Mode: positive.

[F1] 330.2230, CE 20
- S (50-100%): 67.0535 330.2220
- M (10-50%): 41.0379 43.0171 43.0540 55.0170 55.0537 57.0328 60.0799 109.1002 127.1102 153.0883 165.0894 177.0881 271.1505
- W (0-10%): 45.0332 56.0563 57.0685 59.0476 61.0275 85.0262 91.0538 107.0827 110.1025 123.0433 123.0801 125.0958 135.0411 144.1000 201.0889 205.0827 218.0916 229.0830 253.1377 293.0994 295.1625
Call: Ion formula probably C17H32NO5+. tR 8.0 min.
Peak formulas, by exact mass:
- 330.2220 C17H32NO5+ precursor
- 271.1505 C14H23O5+ loss of C3H9N
- 177.0881 C11H13O2+ loss of C6H19NO3
- 165.0894 C10H13O2+ loss of C7H19NO3
- 144.1000 C7H14NO2+ loss of C10H18O3
- 127.1102 C8H15O+
- 125.0958 C8H13O+
- 123.0801 C8H11O+
- 123.0433 C7H7O2+
- 109.1002 C8H13+
- 91.0538 C7H7+
- 85.0262 C4H5O2+
- 67.0535 C5H7+
- 61.0275 C2H5O2+
- 60.0799 C3H10N+
- 59.0476 C3H7O+
- 57.0685 C4H9+
- 57.0328 C3H5O+
- 55.0537 C4H7+
- 55.0170 C3H3O+
- 45.0332 C2H5O+
- 43.0540 C3H7+
- 43.0171 C2H3O+
- 41.0379 C3H5+

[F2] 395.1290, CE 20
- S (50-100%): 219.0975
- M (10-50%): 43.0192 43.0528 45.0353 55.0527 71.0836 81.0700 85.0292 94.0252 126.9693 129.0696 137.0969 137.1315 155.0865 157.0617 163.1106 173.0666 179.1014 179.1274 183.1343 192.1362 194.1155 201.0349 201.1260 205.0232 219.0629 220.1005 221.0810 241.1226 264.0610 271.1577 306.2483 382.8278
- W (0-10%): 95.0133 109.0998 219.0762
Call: Precursor loses C6H8O6 to 219.0975. Small ions: 85.0292 C4H5O2+, 81.0700 C6H9+, 71.0836 C5H11+, 55.0527 C4H7+, 43.0528 C3H7+, 43.0192 C2H3O+. tR 8.0 min.

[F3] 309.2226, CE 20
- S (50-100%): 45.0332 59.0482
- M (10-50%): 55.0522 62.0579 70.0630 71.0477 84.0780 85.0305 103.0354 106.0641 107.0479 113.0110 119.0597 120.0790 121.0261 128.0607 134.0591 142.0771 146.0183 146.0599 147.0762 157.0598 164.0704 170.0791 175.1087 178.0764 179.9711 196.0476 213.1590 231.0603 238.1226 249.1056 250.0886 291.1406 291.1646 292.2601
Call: Small ions: 70.0630 C4H8N+, 62.0579 C2H8NO+, 59.0482 C3H7O+, 55.0522 C4H7+, 45.0332 C2H5O+. Commonly read as 70.0630 (proline immonium), though other structures fit. tR 8.0 min.

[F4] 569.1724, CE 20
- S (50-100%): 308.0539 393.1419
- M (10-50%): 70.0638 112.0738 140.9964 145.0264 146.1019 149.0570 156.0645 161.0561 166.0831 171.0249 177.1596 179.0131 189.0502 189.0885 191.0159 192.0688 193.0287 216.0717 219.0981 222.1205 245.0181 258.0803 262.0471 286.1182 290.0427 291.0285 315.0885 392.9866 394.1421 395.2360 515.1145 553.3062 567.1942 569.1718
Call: Precursor loses C6H8O6 to 393.1419. Small ions: 70.0638 C4H8N+. Commonly read as 70.0638 (proline immonium), though other structures fit. tR 8.0 min.

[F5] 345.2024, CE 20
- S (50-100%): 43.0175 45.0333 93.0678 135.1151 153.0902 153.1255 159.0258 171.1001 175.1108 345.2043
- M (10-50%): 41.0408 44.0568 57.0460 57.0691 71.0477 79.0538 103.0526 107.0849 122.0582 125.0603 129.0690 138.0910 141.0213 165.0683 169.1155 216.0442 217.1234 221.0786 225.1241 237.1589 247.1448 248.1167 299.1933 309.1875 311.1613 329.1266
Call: Ion formula probably C21H29O4+. A better scan would help confirm this. tR 8.0 min.
Peak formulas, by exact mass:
- 345.2043 C21H29O4+ precursor
- 311.1613 C20H23O3+ loss of CH6O
- 247.1448 C19H19+ loss of C2H10O4
- 225.1241 C16H17O+ loss of C5H12O3
- 221.0786 C12H13O4+ loss of C9H16
- 217.1234 C14H17O2+ loss of C7H12O2
- 175.1108 C12H15O+ loss of C9H14O3
- 171.1001 C9H15O3+ loss of C12H14O
- 165.0683 C13H9+ loss of C8H20O4
- 153.1255 C10H17O+ loss of C11H12O3
- 153.0902 C9H13O2+ loss of C12H16O2
- 135.1151 C10H15+
- 129.0690 C10H9+
- 125.0603 C7H9O2+
- 107.0849 C8H11+
- 103.0526 C8H7+
- 93.0678 C7H9+
- 79.0538 C6H7+
- 71.0477 C4H7O+
- 57.0691 C4H9+
- 45.0333 C2H5O+
- 43.0175 C2H3O+

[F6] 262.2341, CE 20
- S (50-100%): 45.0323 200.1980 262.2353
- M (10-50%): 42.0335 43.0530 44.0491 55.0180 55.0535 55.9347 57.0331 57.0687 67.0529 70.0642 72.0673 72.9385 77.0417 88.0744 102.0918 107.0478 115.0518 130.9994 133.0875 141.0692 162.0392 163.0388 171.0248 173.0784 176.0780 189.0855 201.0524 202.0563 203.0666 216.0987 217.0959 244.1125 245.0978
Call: Ion formula probably C14H32NO3+. A better scan would help confirm this. tR 8.0 min.
Ranked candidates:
- hydroxytetradecanoate, CCCCCCCCCCCC(O)CC(=O)O as [M+NH4]+ 6%
- 2-hydroxymyristate, CCCCCCCCCCCCC(O)C(=O)O as [M+NH4]+ 5%
- N,N-bis(2-hydroxyethyl)decan-1-amine oxide, CCCCCCCCCC[N+]([O-])(CCO)CCO as [M+H]+ 3%
- none of these 86%
Peak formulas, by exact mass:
- 262.2353 C14H32NO3+ precursor
- 200.1980 C12H26NO+ loss of C2H6O2
- 102.0918 C5H12NO+ loss of C9H20O2
- 88.0744 C4H10NO+ loss of C10H22O2
- 70.0642 C4H8N+ loss of C10H24O3
- 67.0529 C5H7+ loss of C9H25NO3
- 57.0687 C4H9+
- 57.0331 C3H5O+
- 55.0535 C4H7+
- 55.0180 C3H3O+
- 45.0323 C2H5O+
- 44.0491 C2H6N+
- 43.0530 C3H7+
- 42.0335 C2H4N+

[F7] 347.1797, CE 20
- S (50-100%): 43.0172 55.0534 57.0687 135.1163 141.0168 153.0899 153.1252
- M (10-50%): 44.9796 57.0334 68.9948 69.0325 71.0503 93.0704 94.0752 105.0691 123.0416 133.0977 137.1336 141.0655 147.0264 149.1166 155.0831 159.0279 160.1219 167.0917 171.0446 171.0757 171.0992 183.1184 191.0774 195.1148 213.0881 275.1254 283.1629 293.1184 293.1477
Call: Ion formula probably C20H27O5+. A better scan would help confirm this. tR 8.0 min.
Peak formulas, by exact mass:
- 275.1254 C16H19O4+ loss of C4H8O
- 213.0881 C14H13O2+ loss of C6H14O3
- 195.1148 C15H15+ loss of C5H12O5
- 171.0992 C9H15O3+ loss of C11H12O2
- 171.0446 C11H7O2+ loss of C9H20O3
- 167.0917 C6H15O5+ loss of C14H12
- 159.0279 C6H7O5+ loss of C14H20
- 155.0831 C12H11+ loss of C8H16O5
- 153.1252 C10H17O+ loss of C10H10O4
- 153.0899 C9H13O2+ loss of C11H14O3
- 149.1166 C7H17O3+ loss of C13H10O2
- 147.0264 C5H7O5+
- 141.0168 C6H5O4+
- 137.1336 C10H17+
- 135.1163 C10H15+
- 123.0416 C7H7O2+
- 105.0691 C8H9+
- 93.0704 C7H9+
- 71.0503 C4H7O+
- 69.0325 C4H5O+
- 68.9948 C3HO2+
- 57.0687 C4H9+
- 57.0334 C3H5O+
- 55.0534 C4H7+
- 43.0172 C2H3O+

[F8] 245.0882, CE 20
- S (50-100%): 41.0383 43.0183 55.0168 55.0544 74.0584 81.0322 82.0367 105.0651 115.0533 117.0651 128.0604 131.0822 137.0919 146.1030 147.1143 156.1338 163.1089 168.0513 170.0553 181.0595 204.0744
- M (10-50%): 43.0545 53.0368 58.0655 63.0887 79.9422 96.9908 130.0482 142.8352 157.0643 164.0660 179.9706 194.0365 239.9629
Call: Precursor loses C2H5NO2 to 170.0553. Small ions: 74.0584 C3H8NO+, 58.0655 C3H8N+, 55.0544 C4H7+, 55.0168 C3H3O+, 43.0545 C3H7+, 43.0183 C2H3O+, 41.0383 C3H5+. tR 8.0 min.

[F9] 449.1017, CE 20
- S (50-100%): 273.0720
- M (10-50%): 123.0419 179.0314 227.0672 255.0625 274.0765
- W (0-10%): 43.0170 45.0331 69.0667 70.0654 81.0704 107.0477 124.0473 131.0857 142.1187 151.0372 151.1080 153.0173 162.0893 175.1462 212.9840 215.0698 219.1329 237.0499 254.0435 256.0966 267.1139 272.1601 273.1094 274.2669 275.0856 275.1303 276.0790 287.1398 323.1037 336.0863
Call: The ion is C21H21O11+. A better scan would help confirm this. tR 8.1 min.
Peak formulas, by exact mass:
- 273.1094 C16H17O4+ loss of C5H4O7
- 273.0720 C15H13O5+ loss of C6H8O6
- 255.0625 C15H11O4+ loss of C6H10O7
- 227.0672 C14H11O3+
- 179.0314 C9H7O4+
- 153.0173 C7H5O4+
- 151.0372 C8H7O3+
- 131.0857 C10H11+
- 123.0419 C7H7O2+
- 107.0477 C7H7O+
- 81.0704 C6H9+
- 45.0331 C2H5O+
- 43.0170 C2H3O+

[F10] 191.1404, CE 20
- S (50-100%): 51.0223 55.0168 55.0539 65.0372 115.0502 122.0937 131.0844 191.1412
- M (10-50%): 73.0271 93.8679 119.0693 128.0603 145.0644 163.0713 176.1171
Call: Ion formula probably C13H19O+. May be an in-source fragment. tR 8.0 min.
Peak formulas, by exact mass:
- 191.1412 C13H19O+ precursor
- 131.0844 C10H11+ loss of C3H8O
- 65.0372 C5H5+ loss of C8H14O
- 55.0539 C4H7+ loss of C9H12O
- 55.0168 C3H3O+ loss of C10H16
- 51.0223 C4H3+ loss of C9H16O

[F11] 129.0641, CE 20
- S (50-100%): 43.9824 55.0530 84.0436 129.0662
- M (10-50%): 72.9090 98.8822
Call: The ion is C5H9N2O2+. A better scan would help confirm this. tR 8.1 min.
Peak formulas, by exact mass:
- 129.0662 C5H9N2O2+ precursor
- 84.0436 C4H6NO+ loss of CH3NO
- 55.0530 C4H7+ loss of CH2N2O2

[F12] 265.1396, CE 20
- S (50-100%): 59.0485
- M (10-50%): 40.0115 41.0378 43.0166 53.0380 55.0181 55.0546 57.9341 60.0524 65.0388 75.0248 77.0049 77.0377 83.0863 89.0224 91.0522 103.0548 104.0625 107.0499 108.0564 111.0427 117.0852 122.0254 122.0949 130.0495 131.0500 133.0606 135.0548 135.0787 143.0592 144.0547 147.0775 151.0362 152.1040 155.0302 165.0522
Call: The ion is C15H21O4+. A better scan would help confirm this. tR 8.0 min.
Peak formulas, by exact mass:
- 165.0522 C9H9O3+ loss of C6H12O
- 135.0787 C9H11O+ loss of C6H10O3
- 131.0500 C9H7O+ loss of C6H14O3
- 111.0427 C6H7O2+ loss of C9H14O2
- 107.0499 C7H7O+ loss of C8H14O3
- 103.0548 C8H7+ loss of C7H14O4
- 91.0522 C7H7+ loss of C8H14O4
- 89.0224 C3H5O3+ loss of C12H16O
- 83.0863 C6H11+ loss of C9H10O4
- 77.0377 C6H5+ loss of C9H16O4
- 65.0388 C5H5+
- 59.0485 C3H7O+
- 55.0546 C4H7+
- 55.0181 C3H3O+
- 53.0380 C4H5+
- 43.0166 C2H3O+
- 41.0378 C3H5+

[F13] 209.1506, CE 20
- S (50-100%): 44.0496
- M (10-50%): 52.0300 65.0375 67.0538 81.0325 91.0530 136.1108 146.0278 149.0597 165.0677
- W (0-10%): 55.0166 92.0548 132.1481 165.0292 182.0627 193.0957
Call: Small ions: 55.0166 C3H3O+, 44.0496 C2H6N+. tR 8.1 min.

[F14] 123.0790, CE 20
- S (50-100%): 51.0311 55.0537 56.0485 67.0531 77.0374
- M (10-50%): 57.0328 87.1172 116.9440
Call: The ion is C8H11O+. A better scan would help confirm this. tR 8.0 min.
Peak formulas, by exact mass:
- 77.0374 C6H5+ loss of C2H6O
- 67.0531 C5H7+ loss of C3H4O
- 57.0328 C3H5O+ loss of C5H6
- 55.0537 C4H7+ loss of C4H4O

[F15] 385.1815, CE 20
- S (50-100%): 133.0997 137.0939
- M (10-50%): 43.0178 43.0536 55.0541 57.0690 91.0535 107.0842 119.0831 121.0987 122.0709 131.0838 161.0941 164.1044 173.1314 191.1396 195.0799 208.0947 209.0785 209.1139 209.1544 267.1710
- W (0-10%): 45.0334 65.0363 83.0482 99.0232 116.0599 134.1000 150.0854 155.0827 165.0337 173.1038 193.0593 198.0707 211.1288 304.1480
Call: Ion formula probably C19H29O8+. A better scan would help confirm this. tR 8.0 min.
Peak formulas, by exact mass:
- 209.1544 C13H21O2+ loss of C6H8O6
- 209.1139 C12H17O3+ loss of C7H12O5
- 209.0785 C11H13O4+ loss of C8H16O4
- 195.0799 C14H11O+ loss of C5H18O7
- 173.1314 C13H17+
- 161.0941 C11H13O+
- 137.0939 C9H13O+
- 133.0997 C10H13+
- 131.0838 C10H11+
- 121.0987 C9H13+
- 119.0831 C9H11+
- 107.0842 C8H11+
- 91.0535 C7H7+
- 83.0482 C5H7O+
- 57.0690 C4H9+
- 55.0541 C4H7+
- 45.0334 C2H5O+
- 43.0536 C3H7+
- 43.0178 C2H3O+

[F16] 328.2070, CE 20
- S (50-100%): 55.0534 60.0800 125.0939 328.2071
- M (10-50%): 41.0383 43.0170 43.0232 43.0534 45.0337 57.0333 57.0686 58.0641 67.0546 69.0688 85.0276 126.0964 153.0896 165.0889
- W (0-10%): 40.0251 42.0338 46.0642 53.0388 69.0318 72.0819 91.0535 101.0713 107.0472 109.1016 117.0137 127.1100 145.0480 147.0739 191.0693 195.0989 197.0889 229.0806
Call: The ion is C17H30NO5+. A better scan would help confirm this. tR 8.0 min.
Peak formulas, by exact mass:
- 328.2071 C17H30NO5+ precursor
- 195.0989 C11H15O3+ loss of C6H15NO2
- 165.0889 C10H13O2+ loss of C7H17NO3
- 153.0896 C9H13O2+ loss of C8H17NO3
- 145.0480 C6H9O4+ loss of C11H21NO
- 127.1100 C8H15O+
- 125.0939 C8H13O+
- 109.1016 C8H13+
- 107.0472 C7H7O+
- 91.0535 C7H7+
- 85.0276 C4H5O2+
- 72.0819 C4H10N+
- 69.0688 C5H9+
- 69.0318 C4H5O+
- 67.0546 C5H7+
- 60.0800 C3H10N+
- 58.0641 C3H8N+
- 57.0686 C4H9+
- 57.0333 C3H5O+
- 55.0534 C4H7+
- 53.0388 C4H5+
- 46.0642 C2H8N+
- 45.0337 C2H5O+
- 43.0534 C3H7+
- 43.0170 C2H3O+
- 42.0338 C2H4N+
- 41.0383 C3H5+

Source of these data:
Organism: Homo sapiens
Mass spectrometer: Bruker TIMS tof MS
Extract: FASP filtrate
Material: urine
Sample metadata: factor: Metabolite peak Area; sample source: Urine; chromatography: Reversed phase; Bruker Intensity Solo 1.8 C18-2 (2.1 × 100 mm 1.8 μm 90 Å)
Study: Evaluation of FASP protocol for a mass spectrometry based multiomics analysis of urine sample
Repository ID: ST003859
